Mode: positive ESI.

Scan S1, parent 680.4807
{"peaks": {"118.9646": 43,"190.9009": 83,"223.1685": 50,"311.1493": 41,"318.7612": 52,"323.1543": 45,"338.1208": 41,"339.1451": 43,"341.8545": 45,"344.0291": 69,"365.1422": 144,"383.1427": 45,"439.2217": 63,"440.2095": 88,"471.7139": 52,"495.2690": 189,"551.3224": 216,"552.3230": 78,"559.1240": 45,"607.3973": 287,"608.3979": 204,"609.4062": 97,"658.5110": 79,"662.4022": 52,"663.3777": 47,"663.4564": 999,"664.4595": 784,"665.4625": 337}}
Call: Tentatively Tris(2,4-di-tert-butylphenyl)phosphate, CC(C)(C)c1ccc(OP(=O)(Oc2ccc(C(C)(C)C)cc2C(C)(C)C)Oc2ccc(C(C)(C)C)cc2C(C)(C)C)c(C(C)(C)C)c1 (C42H63O4P, [M+NH4]+). Elutes at 6.3 min.
Candidates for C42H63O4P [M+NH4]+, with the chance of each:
- Tris(2,4-di-tert-butylphenyl)phosphate, CC(C)(C)c1ccc(OP(=O)(Oc2ccc(C(C)(C)C)cc2C(C)(C)C)Oc2ccc(C(C)(C)C)cc2C(C)(C)C)c(C(C)(C)C)c1 (0.62)
- not listed (0.38)
Peaks:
- 663.4564: C42H64O4P+ (loss of NH3)
- 609.4062: C38H58O4P+ (loss of C4H9N)
- 551.3224: C34H48O4P+
- 495.2690: C30H40O4P+
- 383.1427: C22H24O4P+

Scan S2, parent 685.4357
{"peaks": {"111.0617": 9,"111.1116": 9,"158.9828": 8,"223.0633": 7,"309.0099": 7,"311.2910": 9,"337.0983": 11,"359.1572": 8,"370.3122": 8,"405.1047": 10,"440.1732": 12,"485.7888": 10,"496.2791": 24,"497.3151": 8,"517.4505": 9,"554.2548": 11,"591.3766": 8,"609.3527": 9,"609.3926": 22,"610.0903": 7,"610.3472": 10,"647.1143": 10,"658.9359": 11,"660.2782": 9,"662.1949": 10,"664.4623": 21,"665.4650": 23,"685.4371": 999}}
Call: Ion formula C42H63NaO4P+; adduct and structure open. Another ion of the same compound would help confirm this. Elutes at 6.3 min.

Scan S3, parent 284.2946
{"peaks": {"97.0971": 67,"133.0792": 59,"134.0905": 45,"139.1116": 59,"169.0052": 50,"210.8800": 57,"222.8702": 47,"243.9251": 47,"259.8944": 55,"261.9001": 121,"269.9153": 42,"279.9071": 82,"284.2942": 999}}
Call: Best ion formula, uncertain: C18H38NO+. This scan alone may not settle the call. Elutes at 5.5 min.

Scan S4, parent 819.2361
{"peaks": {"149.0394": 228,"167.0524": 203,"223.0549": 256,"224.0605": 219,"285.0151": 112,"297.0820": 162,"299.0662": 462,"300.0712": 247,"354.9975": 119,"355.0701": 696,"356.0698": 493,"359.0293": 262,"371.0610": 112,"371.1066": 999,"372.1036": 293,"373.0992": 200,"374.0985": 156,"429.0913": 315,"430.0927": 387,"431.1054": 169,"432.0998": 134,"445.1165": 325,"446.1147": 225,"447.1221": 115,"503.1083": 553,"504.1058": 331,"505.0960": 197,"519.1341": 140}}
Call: Likely siloxane background ion. This scan alone may not settle the call. Elutes at 6.4 min.

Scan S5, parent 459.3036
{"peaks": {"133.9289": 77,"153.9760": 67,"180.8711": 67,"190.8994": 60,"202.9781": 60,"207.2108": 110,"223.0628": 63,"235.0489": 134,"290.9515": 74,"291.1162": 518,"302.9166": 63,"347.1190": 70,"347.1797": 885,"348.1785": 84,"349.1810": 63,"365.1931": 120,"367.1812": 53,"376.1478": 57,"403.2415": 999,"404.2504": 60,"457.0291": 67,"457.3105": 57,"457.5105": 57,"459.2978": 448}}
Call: Best ion formula, uncertain: C30H39N2O2+. This scan alone may not settle the call. Elutes at 6.0 min.

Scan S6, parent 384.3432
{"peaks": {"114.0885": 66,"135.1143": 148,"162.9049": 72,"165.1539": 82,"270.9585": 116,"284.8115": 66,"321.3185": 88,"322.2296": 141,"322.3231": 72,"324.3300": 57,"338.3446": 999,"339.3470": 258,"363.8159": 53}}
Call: Ion formula C23H46NO3+; adduct and structure open. This scan alone may not settle the call. Elutes at 5.5 min.

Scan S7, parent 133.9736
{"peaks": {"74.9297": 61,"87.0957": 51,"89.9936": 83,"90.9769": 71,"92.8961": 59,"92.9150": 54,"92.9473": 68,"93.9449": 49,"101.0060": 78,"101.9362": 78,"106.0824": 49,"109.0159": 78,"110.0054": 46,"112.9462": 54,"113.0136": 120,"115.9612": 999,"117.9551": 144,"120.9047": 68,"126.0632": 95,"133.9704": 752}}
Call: Likely inorganic or metal-containing ion. Elutes at 5.7 min.

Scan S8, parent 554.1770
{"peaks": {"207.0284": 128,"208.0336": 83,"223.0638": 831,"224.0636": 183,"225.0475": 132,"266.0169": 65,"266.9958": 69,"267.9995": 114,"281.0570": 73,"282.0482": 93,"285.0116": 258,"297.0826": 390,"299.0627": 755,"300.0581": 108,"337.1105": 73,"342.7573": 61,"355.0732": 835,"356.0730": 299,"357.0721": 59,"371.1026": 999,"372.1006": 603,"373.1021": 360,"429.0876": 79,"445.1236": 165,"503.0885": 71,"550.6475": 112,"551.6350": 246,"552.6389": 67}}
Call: Likely siloxane background ion. Elutes at 5.4 min.

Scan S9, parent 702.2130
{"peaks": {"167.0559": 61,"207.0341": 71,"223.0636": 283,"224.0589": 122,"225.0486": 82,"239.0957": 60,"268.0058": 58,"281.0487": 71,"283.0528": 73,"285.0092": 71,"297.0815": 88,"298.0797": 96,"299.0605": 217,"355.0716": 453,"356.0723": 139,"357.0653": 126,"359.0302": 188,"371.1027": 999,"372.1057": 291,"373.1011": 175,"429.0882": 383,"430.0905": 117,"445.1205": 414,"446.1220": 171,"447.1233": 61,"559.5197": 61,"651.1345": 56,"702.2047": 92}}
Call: Likely siloxane background ion. Elutes at 6.0 min.

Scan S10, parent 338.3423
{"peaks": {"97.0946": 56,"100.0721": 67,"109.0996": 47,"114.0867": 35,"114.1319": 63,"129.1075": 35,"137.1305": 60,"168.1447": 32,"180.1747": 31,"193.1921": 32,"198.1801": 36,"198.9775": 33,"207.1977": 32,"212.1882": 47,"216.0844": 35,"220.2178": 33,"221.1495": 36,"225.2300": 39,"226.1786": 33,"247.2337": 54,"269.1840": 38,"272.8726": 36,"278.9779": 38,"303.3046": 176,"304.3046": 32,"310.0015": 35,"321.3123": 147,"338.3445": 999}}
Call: Precursor loses NH3 to 321.3123, H2O + NH3 to 303.3046. No formula scored well. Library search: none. Elutes at 5.9 min.

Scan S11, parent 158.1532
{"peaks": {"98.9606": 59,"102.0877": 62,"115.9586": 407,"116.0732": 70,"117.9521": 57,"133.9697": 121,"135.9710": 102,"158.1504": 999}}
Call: Likely inorganic or metal-containing ion. This scan alone may not settle the call. Elutes at 6.2 min.

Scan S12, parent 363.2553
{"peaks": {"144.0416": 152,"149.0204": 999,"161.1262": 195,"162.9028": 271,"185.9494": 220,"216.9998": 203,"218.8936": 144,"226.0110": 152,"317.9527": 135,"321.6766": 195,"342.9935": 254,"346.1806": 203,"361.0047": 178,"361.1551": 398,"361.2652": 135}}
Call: Best ion formula, uncertain: C22H35O4+. This scan alone may not settle the call. Much of the strong signal is not assigned to this ion. Elutes at 5.6 min.

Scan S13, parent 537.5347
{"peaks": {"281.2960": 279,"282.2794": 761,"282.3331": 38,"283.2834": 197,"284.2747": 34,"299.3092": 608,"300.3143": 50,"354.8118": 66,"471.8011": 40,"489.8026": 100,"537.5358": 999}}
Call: [M+H]+ of C34H68N2O2; a weak lead is N-[2-(hexadecanoylamino)ethyl]hexadecanamide, CCCCCCCCCCCCCCCC(=O)NCCNC(=O)CCCCCCCCCCCCCCC or something close to it. Class: Fatty Acyls. Elutes at 6.0 min.
Candidates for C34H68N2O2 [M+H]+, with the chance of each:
- N-[2-(hexadecanoylamino)ethyl]hexadecanamide, CCCCCCCCCCCCCCCC(=O)NCCNC(=O)CCCCCCCCCCCCCCC (0.68)
- not listed (0.32)
Peaks:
- 537.5358: precursor
- 282.2794: C18H36NO+
- 281.2960: C18H37N2+

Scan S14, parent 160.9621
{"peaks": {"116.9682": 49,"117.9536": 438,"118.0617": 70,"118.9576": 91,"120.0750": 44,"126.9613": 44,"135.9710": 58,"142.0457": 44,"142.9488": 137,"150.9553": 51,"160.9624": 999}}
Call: Likely inorganic or metal-containing ion. This scan alone may not settle the call. Elutes at 6.3 min.

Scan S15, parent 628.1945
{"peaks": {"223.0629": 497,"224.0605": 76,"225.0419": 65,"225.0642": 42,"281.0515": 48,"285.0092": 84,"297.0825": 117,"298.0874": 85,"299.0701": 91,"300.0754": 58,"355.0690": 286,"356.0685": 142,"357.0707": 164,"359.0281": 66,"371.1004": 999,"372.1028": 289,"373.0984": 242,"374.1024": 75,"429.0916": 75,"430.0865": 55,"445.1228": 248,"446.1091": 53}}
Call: Likely siloxane background ion. Elutes at 5.7 min.

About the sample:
Sample origin: Homo sapiens
Acquired on: maXis
Run details: clinical group: healthy; material: urine
Title: DrugMetabolism
MassIVE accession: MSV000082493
